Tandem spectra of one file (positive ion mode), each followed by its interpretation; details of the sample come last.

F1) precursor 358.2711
95.0932 8
113.0707 21 C5H9N2O+
159.0764 100 C6H11N2O3+ loss of C12H25NO
183.1738 12 C12H23O+ loss of C6H13N3O3
297.2536 15 C17H33N2O2+ loss of CH3NO2
341.2425 85 C18H33N2O4+ loss of NH3
342.2470 32
343.2441 12
356.2792 10
358.2715 12 C18H36N3O4+ precursor
-> Likely formula C18H35N3O4 ([M+H]+, ion C18H36N3O4+). Class: Carboxylic acids and derivatives. (p = 0.83). Observed at 5.1 min.

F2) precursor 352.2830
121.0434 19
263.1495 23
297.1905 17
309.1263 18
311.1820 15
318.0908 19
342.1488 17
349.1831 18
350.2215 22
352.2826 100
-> Tentative composition C19H39NNaO3+. Another ion of the same compound would help confirm this. Some main peaks are unassigned, so the spectrum may be mixed. Observed at 5.1 min.

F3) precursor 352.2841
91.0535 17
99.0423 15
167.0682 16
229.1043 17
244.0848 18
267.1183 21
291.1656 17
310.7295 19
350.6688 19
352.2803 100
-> Tentative composition C19H39NNaO3+. Another ion of the same compound would help confirm this. Observed at 5.2 min.

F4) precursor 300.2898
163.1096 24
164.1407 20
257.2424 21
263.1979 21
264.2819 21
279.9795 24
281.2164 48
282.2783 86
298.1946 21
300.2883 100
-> Composition C18H38NO2+; not identified further. Some main peaks are unassigned, so the spectrum may be mixed. Observed at 5.4 min.

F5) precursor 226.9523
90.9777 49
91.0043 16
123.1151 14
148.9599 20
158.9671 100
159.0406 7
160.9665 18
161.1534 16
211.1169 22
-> Probably not a sample metabolite as such: salt cluster ion, C3HO4F3Na3+. (p = 0.97). Observed at 9.1 min.

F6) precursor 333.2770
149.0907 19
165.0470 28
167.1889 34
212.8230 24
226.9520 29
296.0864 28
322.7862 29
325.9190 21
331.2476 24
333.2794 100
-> Tentative composition C20H38NaO2+. Another ion of the same compound would help confirm this. Some main peaks are unassigned, so the spectrum may be mixed. Observed at 9.2 min.

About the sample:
Source: Homo sapiens
Acquired on: maXis
Preparation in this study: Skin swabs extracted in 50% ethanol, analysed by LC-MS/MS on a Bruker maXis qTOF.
Sample: material: facial skin swab; time: day 5
Data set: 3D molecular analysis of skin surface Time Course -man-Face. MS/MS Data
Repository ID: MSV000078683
